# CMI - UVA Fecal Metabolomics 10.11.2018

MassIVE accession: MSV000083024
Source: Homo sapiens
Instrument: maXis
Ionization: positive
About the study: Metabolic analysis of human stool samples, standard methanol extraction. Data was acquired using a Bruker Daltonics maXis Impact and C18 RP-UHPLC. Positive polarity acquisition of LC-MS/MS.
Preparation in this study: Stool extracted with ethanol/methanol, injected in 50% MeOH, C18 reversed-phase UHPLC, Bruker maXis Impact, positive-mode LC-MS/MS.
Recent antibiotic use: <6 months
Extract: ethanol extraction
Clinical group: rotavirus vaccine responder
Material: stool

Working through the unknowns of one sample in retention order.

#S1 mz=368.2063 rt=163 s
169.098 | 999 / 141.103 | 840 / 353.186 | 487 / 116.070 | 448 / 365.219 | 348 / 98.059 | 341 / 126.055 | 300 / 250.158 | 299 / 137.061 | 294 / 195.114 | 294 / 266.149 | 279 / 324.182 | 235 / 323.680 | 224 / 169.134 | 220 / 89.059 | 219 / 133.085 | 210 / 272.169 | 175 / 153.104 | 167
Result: Low-mass fragments fit 169.134 C9H17N2O+, 126.055 C6H8NO2+.

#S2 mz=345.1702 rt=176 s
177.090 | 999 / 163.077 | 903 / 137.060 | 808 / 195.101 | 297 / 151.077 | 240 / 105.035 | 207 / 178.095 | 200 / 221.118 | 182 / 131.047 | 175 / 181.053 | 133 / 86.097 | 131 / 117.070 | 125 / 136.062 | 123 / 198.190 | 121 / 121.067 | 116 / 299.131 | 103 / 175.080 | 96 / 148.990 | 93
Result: Low-mass fragments fit 137.060 C8H9O2+, 136.062 C5H6N5+, 117.070 C9H9+, 86.097 C5H12N+.

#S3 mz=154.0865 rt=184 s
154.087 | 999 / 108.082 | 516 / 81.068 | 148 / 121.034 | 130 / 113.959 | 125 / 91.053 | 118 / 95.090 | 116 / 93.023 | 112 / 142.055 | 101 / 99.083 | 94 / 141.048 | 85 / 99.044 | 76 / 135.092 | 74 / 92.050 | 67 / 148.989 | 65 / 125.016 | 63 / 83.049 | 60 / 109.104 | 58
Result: Precursor loses CH2O2 to 108.082. Main product ions: 108.082 C7H10N+, 99.044 C5H7O2+, 92.050 C6H6N+, 83.049 C5H7O+. The ion is C8H12NO2+.

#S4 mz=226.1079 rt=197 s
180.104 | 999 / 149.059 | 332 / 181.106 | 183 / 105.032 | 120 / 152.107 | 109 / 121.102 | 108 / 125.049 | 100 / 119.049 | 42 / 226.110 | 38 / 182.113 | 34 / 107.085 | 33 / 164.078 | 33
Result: Precursor loses C2H2O3 to 152.107. Fragments: 152.107 C9H14NO+, 149.059 C9H9O2+, 119.049 C8H7O+. C11H16NO4+; most likely C11H15NO4 as [M+H]+. No structure assigned.

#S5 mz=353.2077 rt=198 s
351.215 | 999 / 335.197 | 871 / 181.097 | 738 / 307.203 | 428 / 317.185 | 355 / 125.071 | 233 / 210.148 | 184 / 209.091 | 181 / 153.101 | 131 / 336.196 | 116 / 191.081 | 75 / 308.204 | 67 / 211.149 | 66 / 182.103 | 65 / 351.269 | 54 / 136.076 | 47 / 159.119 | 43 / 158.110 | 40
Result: Precursor loses H2O to 335.197, 2 H2O to 317.185. Peaks explained: 335.197 C18H27N2O4+, 317.185 C18H25N2O3+, 181.097 C9H13N2O2+. Tentative composition C18H29N2O5+.

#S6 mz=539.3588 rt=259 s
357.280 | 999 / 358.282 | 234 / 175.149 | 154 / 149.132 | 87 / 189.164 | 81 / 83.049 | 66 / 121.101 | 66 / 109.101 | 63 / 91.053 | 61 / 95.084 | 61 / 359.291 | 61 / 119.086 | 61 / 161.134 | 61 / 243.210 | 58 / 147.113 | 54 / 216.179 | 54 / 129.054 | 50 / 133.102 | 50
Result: Main product ions: 189.164 C14H21+, 175.149 C13H19+, 149.132 C11H17+. Tentative composition C30H51O8+.

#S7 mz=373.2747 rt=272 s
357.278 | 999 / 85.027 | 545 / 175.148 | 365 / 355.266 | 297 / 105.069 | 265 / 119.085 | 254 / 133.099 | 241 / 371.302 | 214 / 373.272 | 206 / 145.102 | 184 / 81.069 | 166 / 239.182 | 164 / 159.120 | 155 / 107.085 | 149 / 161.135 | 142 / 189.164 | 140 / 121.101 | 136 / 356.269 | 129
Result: Peaks explained: 175.148 C13H19+, 145.102 C11H13+, 119.085 C9H11+, 107.085 C8H11+, 105.069 C8H9+, 81.069 C6H9+. The ion is C24H37O3+.

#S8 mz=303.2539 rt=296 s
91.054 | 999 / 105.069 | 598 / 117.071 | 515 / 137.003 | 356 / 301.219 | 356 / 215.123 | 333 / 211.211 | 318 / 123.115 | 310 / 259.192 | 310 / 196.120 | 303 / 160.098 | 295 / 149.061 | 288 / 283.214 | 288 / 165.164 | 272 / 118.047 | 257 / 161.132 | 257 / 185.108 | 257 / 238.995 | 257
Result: Assigned ions: 259.192 C14H27O4+, 165.164 C12H21+, 91.054 C7H7+. The ion is C17H35O4+. Some main peaks are unassigned, so the spectrum may be mixed.

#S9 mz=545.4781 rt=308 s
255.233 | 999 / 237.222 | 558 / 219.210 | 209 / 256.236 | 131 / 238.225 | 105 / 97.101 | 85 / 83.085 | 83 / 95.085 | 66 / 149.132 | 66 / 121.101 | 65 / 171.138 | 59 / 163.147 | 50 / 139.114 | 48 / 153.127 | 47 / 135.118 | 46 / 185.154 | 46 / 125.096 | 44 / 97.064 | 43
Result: Main product ions: 237.222 C16H29O+, 219.210 C16H27+, 97.101 C7H13+, 83.085 C6H11+. The ion is C32H65O6+.

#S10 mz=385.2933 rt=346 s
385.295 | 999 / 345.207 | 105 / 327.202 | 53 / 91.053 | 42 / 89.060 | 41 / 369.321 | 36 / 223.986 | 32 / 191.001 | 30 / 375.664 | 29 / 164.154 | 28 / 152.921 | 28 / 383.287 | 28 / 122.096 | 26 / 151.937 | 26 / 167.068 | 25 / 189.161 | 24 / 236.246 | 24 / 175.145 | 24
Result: Low-mass fragments fit 122.096 C8H12N+, 89.060 C4H9O2+. Commonly read as 89.060 (polyethylene glycol unit), though other structures fit.

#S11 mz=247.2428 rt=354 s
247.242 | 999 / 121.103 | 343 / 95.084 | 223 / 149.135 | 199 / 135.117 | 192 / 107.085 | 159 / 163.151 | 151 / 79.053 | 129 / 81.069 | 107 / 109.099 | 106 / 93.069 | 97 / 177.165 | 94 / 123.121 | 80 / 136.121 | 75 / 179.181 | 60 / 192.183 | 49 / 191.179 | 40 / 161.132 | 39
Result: Precursor loses C4H8 to 191.179, C5H8 to 179.181. The ion is C18H31+. Another ion of the same compound would help confirm this.

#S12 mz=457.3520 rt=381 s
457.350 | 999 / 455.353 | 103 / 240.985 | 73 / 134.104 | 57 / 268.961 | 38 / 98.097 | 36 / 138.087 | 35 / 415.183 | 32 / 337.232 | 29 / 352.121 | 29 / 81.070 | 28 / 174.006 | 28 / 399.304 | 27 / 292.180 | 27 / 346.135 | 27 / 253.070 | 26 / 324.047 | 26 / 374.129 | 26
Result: Low-mass fragments fit 98.097 C6H12N+, 81.070 C6H9+.

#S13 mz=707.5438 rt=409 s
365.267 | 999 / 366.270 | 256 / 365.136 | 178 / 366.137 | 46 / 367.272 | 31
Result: Tentative composition C40H76NaO8+.

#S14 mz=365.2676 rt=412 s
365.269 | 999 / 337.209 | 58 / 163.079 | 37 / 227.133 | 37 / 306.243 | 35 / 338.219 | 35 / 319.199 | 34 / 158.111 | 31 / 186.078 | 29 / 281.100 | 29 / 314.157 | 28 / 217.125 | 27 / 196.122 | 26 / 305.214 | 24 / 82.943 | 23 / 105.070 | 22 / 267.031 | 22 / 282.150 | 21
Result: Low-mass fragments fit 105.070 C8H9+.

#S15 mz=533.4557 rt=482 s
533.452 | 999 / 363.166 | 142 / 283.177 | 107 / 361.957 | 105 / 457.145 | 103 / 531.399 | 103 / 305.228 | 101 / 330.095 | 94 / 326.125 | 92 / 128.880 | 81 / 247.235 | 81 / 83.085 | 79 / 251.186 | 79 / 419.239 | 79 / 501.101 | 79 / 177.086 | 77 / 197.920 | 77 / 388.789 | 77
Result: The ion is C32H62NaO4+. Another ion of the same compound would help confirm this.
